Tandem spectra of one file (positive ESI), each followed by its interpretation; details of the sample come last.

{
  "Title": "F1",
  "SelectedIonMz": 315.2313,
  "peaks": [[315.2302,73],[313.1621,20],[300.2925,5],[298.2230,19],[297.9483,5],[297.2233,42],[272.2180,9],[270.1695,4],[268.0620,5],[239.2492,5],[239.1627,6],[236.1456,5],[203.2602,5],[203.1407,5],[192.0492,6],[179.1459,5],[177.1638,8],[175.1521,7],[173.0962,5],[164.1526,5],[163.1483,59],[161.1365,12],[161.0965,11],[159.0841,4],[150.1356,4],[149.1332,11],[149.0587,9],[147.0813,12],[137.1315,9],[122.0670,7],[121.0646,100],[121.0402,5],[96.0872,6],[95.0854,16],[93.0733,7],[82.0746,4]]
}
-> C21H31O2+; most likely C21H30O2 as [M+H]+. No structure assigned. A better scan would help confirm this. Retention 4.8 min.
Peaks: 95.0854 C7H11+; 121.0646 C8H9O+; 137.1315 C10H17+; 149.0587 C9H9O2+; 161.0965 C11H13O+; 163.1483 C12H19+; 173.0962 C12H13O+; 177.1638 C13H21+; 315.2302 precursor
Structure candidates for C21H30O2 [M+H]+, most likely first: CC12CCC3C(CCC4Cc5occc5CC43C)C1CCC2O 0.08; 3-Methoxy-19-nor-17alpha-pregna-1,3,5(10)-trien-17beta-ol, CCC1(O)CCC2C3CCc4cc(OC)ccc4C3CCC21C 0.06; CC12C=CC(=O)C=C1CCC1C2CCC2(C)C(CCO)CCC12 (in silico) 0.04; something else 0.82

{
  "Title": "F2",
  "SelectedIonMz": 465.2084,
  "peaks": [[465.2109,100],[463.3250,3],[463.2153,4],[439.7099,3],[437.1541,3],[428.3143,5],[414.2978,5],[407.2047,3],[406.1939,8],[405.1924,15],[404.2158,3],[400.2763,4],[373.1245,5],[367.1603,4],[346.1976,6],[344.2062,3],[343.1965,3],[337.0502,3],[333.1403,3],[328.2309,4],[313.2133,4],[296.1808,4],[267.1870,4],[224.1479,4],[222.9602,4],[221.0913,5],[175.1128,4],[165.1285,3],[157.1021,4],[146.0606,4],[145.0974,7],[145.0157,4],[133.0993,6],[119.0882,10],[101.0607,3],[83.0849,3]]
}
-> Ion formula probably C22H34NaO9+. A better scan would help confirm this. Retention 4.8 min.

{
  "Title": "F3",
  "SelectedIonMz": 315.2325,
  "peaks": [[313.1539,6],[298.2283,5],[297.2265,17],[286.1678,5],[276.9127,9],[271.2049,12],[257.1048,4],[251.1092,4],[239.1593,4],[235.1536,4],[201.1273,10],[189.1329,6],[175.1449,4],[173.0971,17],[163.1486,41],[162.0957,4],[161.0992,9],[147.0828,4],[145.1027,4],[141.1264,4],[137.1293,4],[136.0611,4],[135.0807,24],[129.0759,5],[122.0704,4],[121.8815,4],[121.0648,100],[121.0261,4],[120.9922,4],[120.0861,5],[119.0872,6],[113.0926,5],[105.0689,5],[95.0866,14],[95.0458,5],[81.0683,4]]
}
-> The ion is C21H31O2+. A better scan would help confirm this. Retention 4.8 min.
Peaks: 105.0689 C8H9+; 121.0648 C8H9O+; 135.0807 C9H11O+; 141.1264 C9H17O+; 163.1486 C12H19+; 201.1273 C14H17O+; 271.2049 C19H27O+ (C2H4O lost)

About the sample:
Species: Homo sapiens
Instrument: maXis
Study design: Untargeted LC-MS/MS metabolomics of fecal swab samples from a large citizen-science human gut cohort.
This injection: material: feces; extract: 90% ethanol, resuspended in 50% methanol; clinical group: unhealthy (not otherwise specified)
Data set: AmericanGut3K dataset
Keywords: Fecal
